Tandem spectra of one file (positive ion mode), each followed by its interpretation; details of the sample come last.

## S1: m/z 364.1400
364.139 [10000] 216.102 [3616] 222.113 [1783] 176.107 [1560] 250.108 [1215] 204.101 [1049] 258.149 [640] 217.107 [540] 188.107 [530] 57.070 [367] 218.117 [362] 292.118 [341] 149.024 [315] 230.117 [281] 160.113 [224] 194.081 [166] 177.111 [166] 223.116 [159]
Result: The ion is C18H22NO7+. A better scan would help confirm this. (p = 0.91). Retention 148 s.
Fragment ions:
57.070: C4H9+
149.024: C8H5O3+
160.113: C11H14N+
176.107: C11H14NO+
188.107: C12H14NO+
194.081: C10H12NO3+
204.101: C12H14NO2+
216.102: C13H14NO2+
218.117: C13H16NO2+
222.113: C12H16NO3+
230.117: C14H16NO2+
250.108: C13H16NO4+
258.149: C16H20NO2+
292.118: C15H18NO5+ (C3H4O2 lost)
364.139: C18H22NO7+ precursor

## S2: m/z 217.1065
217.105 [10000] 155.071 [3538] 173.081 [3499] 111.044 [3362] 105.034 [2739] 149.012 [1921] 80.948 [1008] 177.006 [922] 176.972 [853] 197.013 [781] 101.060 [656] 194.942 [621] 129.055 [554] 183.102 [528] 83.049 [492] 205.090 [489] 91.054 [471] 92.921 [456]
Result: Tentative formulas, best first: C10H17O5+ (score 0.77, explains 57%). If right, neutral C10H16O5, [M+H]+. If C10H17O5+: fragment formulas: 173.081 C8H13O4+, 155.071 C8H11O3+, 129.055 C6H9O3+, 111.044 C6H7O2+, 105.034 C7H5O+, 101.060 C5H9O2+, 91.054 C7H7+, 83.049 C5H7O+. Retention 146 s.

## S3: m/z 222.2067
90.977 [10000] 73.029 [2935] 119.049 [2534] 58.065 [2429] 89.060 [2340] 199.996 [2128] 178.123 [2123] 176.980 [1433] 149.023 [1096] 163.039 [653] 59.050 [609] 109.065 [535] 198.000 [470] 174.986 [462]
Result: No annotation. Retention 147 s.

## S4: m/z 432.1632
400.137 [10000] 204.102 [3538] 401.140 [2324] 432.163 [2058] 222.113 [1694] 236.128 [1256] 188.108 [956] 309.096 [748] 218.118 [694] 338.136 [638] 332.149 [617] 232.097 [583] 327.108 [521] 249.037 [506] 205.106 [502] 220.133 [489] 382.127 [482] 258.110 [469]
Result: Likely formula C20H27NO8 ([M+Na]+, ion C20H27NNaO8+). This ion alone may not settle the call. (p = 0.79). Retention 160 s.
Fragment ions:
188.108: C12H14NO+
204.102: C12H14NO2+
218.118: C13H16NO2+
220.133: C13H18NO2+
222.113: C12H16NO3+
232.097: C13H14NO3+
236.128: C13H18NO3+
249.037: C10H10NaO6+
258.110: C13H17NNaO3+
338.136: C18H21NNaO4+ (C2H6O4 lost)
400.137: C19H23NNaO7+ (CH4O lost)
432.163: C20H27NNaO8+ precursor

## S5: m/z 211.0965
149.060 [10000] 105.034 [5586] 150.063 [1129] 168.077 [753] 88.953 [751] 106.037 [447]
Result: [M+H]+ of C11H14O4; best candidate, uncertain: 2-(2-Hydroxyethoxy)ethyl benzoate, O=C(OCCOCCO)c1ccccc1. Class: Benzene and substituted derivatives. (p = 0.57). Retention 163 s.
Fragment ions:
105.034: C7H5O+
149.060: C9H9O2+ (C2H6O2 lost)
Possible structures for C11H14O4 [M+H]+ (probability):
2-(2-Hydroxyethoxy)ethyl benzoate, O=C(OCCOCCO)c1ccccc1: 57%
not listed: 43%

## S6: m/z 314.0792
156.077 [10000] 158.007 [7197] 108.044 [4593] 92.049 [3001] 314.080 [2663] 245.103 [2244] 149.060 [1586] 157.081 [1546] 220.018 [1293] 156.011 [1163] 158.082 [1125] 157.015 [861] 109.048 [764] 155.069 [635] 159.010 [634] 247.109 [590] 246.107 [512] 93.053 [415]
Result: Low-mass fragments fit 158.082 C7H12NO3+, 92.049 C6H6N+. Retention 156 s.

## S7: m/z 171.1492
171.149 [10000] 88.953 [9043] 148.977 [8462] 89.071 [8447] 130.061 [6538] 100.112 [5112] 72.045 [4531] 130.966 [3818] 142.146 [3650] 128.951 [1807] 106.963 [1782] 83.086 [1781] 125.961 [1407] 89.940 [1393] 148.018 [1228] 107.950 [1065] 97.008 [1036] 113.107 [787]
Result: Likely formula C9H18N2O ([M+H]+, ion C9H19N2O+). Much of the strong signal is not assigned to this ion. Retention 162 s.

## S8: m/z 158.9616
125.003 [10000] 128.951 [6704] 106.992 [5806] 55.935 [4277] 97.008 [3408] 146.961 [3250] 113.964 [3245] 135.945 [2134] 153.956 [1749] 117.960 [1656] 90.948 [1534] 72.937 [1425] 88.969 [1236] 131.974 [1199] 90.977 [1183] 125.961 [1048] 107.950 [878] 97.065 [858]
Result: Reads as inorganic or metal-containing ion. (p = 0.80). Retention 149 s.

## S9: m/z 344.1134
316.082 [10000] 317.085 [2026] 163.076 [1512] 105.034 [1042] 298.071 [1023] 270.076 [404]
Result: Likely formula C18H17NO6 ([M+H]+, ion C18H18NO6+). (p = 0.77). Retention 159 s.
Fragment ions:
105.034: C7H5O+
163.076: C10H11O2+
270.076: C15H12NO4+ (C3H6O2 lost)
298.071: C16H12NO5+ (C2H6O lost)
316.082: C16H14NO6+ (C2H4 lost)

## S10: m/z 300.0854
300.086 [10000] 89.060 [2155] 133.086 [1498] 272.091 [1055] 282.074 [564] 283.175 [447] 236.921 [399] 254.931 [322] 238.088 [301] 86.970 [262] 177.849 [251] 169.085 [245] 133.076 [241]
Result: Losses from the precursor: H2O to 282.074, CO to 272.091. Low-mass fragments fit 133.076 C8H9N2+, 89.060 C4H9O2+. Possible markers: 89.060 (polyethylene glycol unit). Tentative formulas, best first: C11H15ClN5O3+ (score 0.12, explains 61%). Retention 153 s.

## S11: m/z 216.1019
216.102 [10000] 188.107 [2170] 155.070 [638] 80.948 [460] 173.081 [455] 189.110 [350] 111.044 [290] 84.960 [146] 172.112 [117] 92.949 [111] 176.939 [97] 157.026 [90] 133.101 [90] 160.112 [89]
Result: Best ion formula, uncertain: C13H14NO2+. (p = 0.53). Retention 163 s.
Fragment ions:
111.044: C6H7O2+
133.101: C10H13+ (C3HNO2 lost)
160.112: C11H14N+ (C2O2 lost)
172.112: C12H14N+ (CO2 lost)
188.107: C12H14NO+ (CO lost)
216.102: C13H14NO2+ precursor

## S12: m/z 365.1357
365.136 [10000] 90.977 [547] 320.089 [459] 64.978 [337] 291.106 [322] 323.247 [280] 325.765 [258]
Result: Best ion formula, uncertain: C20H22NaO5+. A better scan would help confirm this. Retention 163 s.

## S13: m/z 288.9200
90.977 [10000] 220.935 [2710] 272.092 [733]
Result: Reads as inorganic or metal-containing ion. A better scan would help confirm this. (p = 0.70). Retention 161 s.

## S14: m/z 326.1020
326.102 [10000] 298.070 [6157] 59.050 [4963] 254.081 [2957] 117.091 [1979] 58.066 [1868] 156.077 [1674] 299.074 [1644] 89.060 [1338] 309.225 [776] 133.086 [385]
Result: Likely formula C18H15NO5 ([M+H]+, ion C18H16NO5+). A better scan would help confirm this. (p = 0.74). Retention 146 s.
Fragment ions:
58.066: C3H8N+
59.050: C3H7O+
254.081: C15H12NO3+ (C3H4O2 lost)
298.070: C16H12NO5+ (C2H4 lost)
326.102: C18H16NO5+ precursor

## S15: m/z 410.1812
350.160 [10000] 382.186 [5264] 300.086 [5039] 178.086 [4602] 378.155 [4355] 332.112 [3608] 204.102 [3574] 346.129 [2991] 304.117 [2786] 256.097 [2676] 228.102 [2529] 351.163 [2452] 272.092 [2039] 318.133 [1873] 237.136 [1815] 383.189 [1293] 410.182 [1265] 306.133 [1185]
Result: Likely formula C20H27NO8 ([M+H]+, ion C20H28NO8+). (p = 0.85). Retention 159 s.
Fragment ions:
178.086: C10H12NO2+
204.102: C12H14NO2+
228.102: C14H14NO2+
237.136: C13H19NO3+•
304.117: C16H18NO5+
306.133: C16H20NO5+
318.133: C17H20NO5+ (C3H8O3 lost)
332.112: C17H18NO6+ (C3H10O2 lost)
346.129: C18H20NO6+ (C2H8O2 lost)
350.160: C18H24NO6+ (C2H4O2 lost)
378.155: C19H24NO7+ (CH4O lost)
382.186: C19H28NO7+ (CO lost)
410.182: C20H28NO8+ precursor

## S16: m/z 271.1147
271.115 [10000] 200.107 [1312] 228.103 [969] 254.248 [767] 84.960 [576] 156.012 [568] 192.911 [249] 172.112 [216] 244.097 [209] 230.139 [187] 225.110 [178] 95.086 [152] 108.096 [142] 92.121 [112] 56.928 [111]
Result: Best ion formula, uncertain: C11H20NaO6+. This ion alone may not settle the call. Retention 160 s.

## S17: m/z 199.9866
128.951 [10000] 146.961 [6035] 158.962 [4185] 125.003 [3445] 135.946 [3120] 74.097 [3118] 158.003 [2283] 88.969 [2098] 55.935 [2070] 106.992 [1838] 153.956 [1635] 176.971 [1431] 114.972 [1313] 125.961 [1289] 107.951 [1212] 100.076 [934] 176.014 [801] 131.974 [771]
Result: Reads as iron adduct ion (FeC5H8N2O3+). (p = 0.95). Retention 150 s.

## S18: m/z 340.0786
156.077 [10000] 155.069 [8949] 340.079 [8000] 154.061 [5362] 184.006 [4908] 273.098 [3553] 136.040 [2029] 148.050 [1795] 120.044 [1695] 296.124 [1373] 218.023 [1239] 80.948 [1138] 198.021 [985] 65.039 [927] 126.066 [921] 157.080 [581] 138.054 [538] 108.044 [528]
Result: Likely formula C13H14N4O5S ([M+H]+, ion C13H15N4O5S+). What was isolated is the M+1 isotope of that ion. (p = 0.79). Retention 151 s.

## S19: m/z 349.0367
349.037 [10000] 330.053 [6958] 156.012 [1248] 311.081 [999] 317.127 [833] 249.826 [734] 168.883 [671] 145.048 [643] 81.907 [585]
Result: The ion is C12H14KN4O4S+. This ion alone may not settle the call. Retention 156 s.

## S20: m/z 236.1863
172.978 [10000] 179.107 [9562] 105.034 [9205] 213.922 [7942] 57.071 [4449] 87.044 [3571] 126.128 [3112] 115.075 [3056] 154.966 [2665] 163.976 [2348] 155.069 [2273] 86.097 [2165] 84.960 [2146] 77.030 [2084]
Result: Best ion formula, uncertain: C11H26NO4+. The call may need more than this one scan. Retention 145 s.

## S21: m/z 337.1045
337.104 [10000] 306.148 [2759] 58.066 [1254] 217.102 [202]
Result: Best ion formula, uncertain: C18H18NaO5+. A better scan would help confirm this. Retention 150 s.

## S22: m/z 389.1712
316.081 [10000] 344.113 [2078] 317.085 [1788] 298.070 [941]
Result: Best ion formula, uncertain: C20H25N2O6+. (p = 0.55). Retention 159 s.
Fragment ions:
316.081: C16H14NO6+ (C4H11N lost)
344.113: C18H18NO6+ (C2H7N lost)

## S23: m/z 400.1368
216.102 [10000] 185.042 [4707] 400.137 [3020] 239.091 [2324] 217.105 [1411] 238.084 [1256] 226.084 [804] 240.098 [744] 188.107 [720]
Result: Likely formula C19H23NO7 ([M+Na]+, ion C19H23NNaO7+). (p = 0.85). Retention 162 s.
Fragment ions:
185.042: C6H10NaO5+
188.107: C12H14NO+
216.102: C13H14NO2+
226.084: C12H13NNaO2+
238.084: C13H13NNaO2+
239.091: C12H15O5+
240.098: C13H15NNaO2+
400.137: C19H23NNaO7+ precursor

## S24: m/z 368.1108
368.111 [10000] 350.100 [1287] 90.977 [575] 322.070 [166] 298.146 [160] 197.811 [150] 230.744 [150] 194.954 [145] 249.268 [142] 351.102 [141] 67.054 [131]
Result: Best ion formula, uncertain: C18H19NNaO6+. (p = 0.52). Retention 150 s.
Fragment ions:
67.054: C5H7+
322.070: C16H13NNaO5+ (C2H6O lost)
350.100: C18H17NNaO5+ (H2O lost)
368.111: C18H19NNaO6+ precursor

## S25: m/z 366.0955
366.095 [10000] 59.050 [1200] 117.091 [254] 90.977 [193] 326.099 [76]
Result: Likely formula C18H17NO6 ([M+Na]+, ion C18H17NNaO6+). This ion alone may not settle the call. (p = 0.72). Retention 158 s.
Fragment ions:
59.050: C3H7O+
366.095: C18H17NNaO6+ precursor

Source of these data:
Organism: Homo sapiens
Mass spectrometer: Q Exactive
Extract: ethanol-water (9:1)
Method: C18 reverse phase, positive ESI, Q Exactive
Run type: standard
Tags: SEED, untargeted metabolomics, fecal
